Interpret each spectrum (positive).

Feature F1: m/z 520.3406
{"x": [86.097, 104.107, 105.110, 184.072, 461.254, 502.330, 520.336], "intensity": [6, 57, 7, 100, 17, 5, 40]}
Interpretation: Tentatively the lipid LPC 18:2 (C26H50NO7P, [M+H]+).

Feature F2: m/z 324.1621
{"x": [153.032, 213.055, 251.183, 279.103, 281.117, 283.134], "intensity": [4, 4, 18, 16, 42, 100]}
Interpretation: Reads as iron adduct ion (FeC16H30NO2+).

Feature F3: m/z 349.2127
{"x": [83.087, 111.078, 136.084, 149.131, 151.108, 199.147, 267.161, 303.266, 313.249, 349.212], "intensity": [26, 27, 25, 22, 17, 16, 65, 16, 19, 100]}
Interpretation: Small ions: 151.108 C5H15N2O3+. Formula: undetermined. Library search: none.

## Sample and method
Organism: Homo sapiens
Acquired on: 6545 Q-TOF LC/MS
Study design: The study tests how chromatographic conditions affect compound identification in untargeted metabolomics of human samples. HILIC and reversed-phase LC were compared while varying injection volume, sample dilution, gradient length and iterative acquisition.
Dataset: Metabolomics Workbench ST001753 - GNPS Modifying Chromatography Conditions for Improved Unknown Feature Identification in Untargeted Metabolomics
Keywords: GNPS
Repository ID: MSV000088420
